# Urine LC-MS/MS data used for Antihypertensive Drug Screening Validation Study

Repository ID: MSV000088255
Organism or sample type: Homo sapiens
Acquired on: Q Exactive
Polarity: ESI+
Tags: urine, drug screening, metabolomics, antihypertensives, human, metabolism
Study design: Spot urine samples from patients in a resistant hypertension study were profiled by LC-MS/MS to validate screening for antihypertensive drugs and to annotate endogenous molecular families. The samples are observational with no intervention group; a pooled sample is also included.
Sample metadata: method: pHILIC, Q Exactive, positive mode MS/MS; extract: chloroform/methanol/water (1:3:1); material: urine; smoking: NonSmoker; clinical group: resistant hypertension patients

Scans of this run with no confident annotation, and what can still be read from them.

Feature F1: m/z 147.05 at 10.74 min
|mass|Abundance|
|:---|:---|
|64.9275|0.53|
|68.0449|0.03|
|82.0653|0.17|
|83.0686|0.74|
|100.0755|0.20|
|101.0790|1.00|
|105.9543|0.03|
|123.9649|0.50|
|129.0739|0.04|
No annotation.

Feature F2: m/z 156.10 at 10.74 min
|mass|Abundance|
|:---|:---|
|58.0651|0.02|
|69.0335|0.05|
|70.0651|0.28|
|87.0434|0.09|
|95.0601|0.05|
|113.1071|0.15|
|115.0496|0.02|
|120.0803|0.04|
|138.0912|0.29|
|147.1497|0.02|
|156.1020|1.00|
Low-mass fragments fit 138.0912 C8H12NO+, 95.0601 C5H7N2+, 70.0651 C4H8N+, 69.0335 C4H5O+, 58.0651 C3H8N+. Often a marker: 70.0651 (proline immonium); isomers are possible.

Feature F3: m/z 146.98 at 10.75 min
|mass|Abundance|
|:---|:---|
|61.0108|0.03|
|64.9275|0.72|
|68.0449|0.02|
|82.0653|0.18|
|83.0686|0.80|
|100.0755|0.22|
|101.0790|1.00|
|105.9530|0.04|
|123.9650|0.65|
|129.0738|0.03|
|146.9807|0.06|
No confident match or formula.

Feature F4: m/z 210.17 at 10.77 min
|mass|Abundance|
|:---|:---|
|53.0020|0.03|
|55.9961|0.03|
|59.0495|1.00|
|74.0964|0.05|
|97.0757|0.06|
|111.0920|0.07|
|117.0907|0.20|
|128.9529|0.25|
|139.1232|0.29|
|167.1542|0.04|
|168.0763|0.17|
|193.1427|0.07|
Low-mass fragments fit 139.1232 C8H15N2+, 111.0920 C6H11N2+, 97.0757 C5H9N2+.

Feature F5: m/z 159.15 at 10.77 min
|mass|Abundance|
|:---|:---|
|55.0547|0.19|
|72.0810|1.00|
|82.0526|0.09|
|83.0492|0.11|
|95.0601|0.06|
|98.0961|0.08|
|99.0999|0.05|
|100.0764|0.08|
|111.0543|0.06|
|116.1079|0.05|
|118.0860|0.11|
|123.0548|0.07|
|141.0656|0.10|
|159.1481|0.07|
Low-mass fragments fit 98.0961 C6H12N+, 72.0810 C4H10N+, 55.0547 C4H7+.

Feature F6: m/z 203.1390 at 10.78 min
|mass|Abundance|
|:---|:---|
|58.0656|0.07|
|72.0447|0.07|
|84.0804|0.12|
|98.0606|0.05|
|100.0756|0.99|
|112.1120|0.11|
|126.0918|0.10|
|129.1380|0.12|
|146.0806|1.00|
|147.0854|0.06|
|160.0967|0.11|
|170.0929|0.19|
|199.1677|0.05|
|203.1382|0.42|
Low-mass fragments fit 160.0967 C7H14NO3+, 126.0918 C7H12NO+, 112.1120 C7H14N+, 100.0756 C5H10NO+, 84.0804 C5H10N+, 72.0447 C3H6NO+, 58.0656 C3H8N+.

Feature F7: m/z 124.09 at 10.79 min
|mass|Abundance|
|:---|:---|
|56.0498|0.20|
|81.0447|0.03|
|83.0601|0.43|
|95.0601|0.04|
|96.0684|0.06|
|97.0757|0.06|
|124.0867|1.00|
Unknown.

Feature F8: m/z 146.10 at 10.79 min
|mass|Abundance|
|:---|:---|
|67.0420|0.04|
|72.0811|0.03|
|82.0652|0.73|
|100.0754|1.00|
Not annotated.
